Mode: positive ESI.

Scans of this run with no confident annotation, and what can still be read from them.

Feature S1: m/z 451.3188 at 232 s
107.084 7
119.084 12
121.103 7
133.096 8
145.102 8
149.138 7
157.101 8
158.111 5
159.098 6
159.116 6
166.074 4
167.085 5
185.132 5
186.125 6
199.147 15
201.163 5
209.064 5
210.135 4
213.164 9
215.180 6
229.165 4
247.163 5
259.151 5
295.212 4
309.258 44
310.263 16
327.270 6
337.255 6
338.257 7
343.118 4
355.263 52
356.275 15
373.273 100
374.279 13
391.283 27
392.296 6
Precursor loses C6H6 to 373.273. Fragments with one fitting formula: 159.116 C12H15+, 157.101 C12H13+, 145.102 C11H13+. Formula: undetermined. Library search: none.

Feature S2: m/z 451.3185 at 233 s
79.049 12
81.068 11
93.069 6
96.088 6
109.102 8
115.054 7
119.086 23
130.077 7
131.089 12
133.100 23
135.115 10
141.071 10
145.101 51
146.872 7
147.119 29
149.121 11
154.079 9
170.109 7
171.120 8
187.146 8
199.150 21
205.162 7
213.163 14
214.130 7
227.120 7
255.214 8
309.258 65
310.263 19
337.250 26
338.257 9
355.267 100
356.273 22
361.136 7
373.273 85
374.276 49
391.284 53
Precursor loses C6H6 to 373.273. Fragments with one fitting formula: 145.101 C11H13+, 119.086 C9H11+, 115.054 C9H7+, 109.102 C8H13+. Formula: undetermined. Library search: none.

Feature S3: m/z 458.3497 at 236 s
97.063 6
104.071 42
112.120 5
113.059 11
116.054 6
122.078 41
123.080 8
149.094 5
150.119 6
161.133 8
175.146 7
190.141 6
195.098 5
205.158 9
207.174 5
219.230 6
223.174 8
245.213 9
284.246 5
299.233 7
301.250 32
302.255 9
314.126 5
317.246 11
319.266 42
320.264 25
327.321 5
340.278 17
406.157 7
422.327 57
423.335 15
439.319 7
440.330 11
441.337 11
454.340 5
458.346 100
Precursor loses 2 H2O to 422.327. Fragments with one fitting formula: 161.133 C12H17+, 104.071 C4H10NO2+. Formula: undetermined. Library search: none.

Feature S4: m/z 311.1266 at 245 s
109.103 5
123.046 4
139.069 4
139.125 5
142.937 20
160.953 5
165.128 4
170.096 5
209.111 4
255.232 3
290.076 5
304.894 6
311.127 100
Fragments with one fitting formula: 170.096 C12H12N+, 165.128 C11H17O+. Formula: undetermined. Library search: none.

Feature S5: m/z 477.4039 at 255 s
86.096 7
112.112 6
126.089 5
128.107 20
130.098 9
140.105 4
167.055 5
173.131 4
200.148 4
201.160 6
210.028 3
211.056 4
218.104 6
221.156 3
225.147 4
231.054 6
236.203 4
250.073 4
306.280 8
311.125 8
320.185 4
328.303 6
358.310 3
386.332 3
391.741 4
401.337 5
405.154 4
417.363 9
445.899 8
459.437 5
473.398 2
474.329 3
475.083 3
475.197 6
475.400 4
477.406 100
Fragments with one fitting formula: 128.107 C7H14NO+, 112.112 C7H14N+, 86.096 C5H12N+. Possible markers: 86.096 (leucine or isoleucine immonium). Formula: undetermined. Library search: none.

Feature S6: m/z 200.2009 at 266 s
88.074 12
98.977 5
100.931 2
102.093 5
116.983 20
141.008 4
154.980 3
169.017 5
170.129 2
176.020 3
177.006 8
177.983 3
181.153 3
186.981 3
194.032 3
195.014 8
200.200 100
Best ion formula, uncertain: C12H26NO+.

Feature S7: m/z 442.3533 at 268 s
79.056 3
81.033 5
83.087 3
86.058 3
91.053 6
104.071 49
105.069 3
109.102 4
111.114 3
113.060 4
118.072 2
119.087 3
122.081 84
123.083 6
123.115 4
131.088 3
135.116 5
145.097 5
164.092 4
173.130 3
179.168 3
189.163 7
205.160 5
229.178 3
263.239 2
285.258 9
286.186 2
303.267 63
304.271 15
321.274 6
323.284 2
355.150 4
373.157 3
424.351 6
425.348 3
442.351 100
Fragments with one fitting formula: 135.116 C10H15+, 122.081 C4H12NO3+, 104.071 C4H10NO2+. Formula: undetermined. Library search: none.

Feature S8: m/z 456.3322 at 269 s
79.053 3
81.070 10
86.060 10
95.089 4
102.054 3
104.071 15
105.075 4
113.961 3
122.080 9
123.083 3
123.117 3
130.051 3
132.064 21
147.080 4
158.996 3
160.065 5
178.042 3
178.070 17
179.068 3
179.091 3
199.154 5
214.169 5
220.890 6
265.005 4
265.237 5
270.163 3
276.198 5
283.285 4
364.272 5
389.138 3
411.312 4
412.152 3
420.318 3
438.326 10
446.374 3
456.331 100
Best ion formula, uncertain: C25H46NO6+.

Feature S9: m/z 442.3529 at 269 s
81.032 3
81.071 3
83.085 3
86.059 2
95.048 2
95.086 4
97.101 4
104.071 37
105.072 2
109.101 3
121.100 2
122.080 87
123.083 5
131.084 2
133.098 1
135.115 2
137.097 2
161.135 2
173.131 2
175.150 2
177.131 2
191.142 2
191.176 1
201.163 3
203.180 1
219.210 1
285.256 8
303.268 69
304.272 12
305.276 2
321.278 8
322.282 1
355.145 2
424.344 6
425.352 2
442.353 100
Fragments with one fitting formula: 122.080 C4H12NO3+, 104.071 C4H10NO2+. Formula: undetermined. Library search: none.

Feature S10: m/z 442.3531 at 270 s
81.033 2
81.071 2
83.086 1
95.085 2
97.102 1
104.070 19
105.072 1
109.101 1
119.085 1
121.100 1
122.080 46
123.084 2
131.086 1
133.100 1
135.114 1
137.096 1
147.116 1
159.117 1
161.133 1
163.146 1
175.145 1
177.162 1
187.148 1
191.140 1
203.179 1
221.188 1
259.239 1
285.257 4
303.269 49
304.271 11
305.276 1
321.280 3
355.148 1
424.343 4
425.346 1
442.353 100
Fragments with one fitting formula: 122.080 C4H12NO3+, 104.070 C4H10NO2+. Formula: undetermined. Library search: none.

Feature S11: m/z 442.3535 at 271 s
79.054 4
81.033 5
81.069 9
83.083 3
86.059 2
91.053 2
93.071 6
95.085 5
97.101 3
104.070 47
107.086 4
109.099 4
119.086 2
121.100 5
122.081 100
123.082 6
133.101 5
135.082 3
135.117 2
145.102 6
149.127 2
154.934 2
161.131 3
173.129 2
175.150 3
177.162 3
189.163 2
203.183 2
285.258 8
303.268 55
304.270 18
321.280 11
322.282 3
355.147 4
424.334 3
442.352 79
Fragments with one fitting formula: 122.081 C4H12NO3+, 104.070 C4H10NO2+. Formula: undetermined. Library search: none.

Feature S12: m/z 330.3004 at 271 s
97.111 2
104.048 3
104.071 100 C4H10NO2+
105.067 7
109.065 3
121.101 2
135.123 2
137.055 2
149.059 2
157.017 2
161.057 1
227.103 2
231.050 1
271.176 2
275.266 1
294.801 1
314.182 2
316.196 2
330.301 54 C19H40NO3+ (precursor)
C19H40NO3+; most likely C19H39NO3 as [M+H]+. No structure assigned. Class: Carboxylic acids and derivatives. Confidence 0.80.

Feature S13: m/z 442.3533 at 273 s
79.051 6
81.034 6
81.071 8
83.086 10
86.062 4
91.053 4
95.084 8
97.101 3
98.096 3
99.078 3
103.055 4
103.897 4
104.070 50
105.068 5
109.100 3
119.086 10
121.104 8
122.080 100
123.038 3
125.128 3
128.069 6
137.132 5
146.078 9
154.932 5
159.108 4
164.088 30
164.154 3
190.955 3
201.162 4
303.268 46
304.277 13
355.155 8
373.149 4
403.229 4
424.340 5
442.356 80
Candidate ion formulas, none certain: C25H48NO5+ (47% of fragment height). Top candidate: [M+H]+ of C25H47NO5. If C25H48NO5+: main product ions: 424.340 C25H46NO4+, 137.132 C10H17+, 122.080 C4H12NO3+, 119.086 C9H11+, 104.070 C4H10NO2+, 91.053 C7H7+, 83.086 C6H11+, 81.034 C5H5O+. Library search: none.

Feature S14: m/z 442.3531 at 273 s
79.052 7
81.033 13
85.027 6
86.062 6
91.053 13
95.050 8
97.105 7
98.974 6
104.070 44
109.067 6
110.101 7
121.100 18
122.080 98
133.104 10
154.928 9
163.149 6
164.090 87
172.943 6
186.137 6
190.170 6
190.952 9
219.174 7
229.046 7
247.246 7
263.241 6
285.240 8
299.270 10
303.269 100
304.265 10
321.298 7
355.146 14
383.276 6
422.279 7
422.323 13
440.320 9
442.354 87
Fragments with one fitting formula: 163.149 C12H19+, 122.080 C4H12NO3+, 104.070 C4H10NO2+, 95.050 C6H7O+. Formula: undetermined. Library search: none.

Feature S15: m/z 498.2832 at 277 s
81.054 3
85.105 3
88.039 14 C3H6NO2+
98.983 7
106.050 11 C3H8NO3+
107.087 2
151.063 3
155.010 16 C3H8O5P+
167.056 3
168.009 2
173.022 6 C3H10O6P+
175.030 3
195.103 2
204.082 3
207.023 2
236.110 2
239.234 5
245.068 2
260.055 5
260.170 2
313.273 100 C19H37O3+
314.270 10 C18H36NO3+
323.278 3
326.267 12 C19H36NO3+
328.922 2
393.241 26 C19H38O6P+
394.246 4
394.719 2
396.294 2
403.761 3
445.031 2
456.425 2
460.166 2
467.303 2
494.086 3
498.289 6
Tentatively the lipid LPS 16:0 (C22H44NO9P, [M+H]+). Confidence 0.62.

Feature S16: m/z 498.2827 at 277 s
88.039 24 C3H6NO2+
95.085 5 C7H11+
97.101 5 C7H13+
98.985 8
106.051 5
113.059 4
123.118 5
132.958 4
135.120 4
152.147 4
155.014 11
165.055 6 C9H9O3+
173.024 4
177.125 4
180.072 4
189.038 4
227.933 4
234.234 4
237.115 5
239.237 4
260.047 7
260.062 6
261.049 9
270.189 4
275.154 4
313.230 6
313.275 100 C19H37O3+
314.281 10
323.289 5
326.258 7
337.087 5
390.151 4
393.241 15 C19H38O6P+
436.108 4
495.406 4
496.287 4
Likely the lipid LPS 16:0 (C22H44NO9P, [M+H]+). Confidence 0.79.
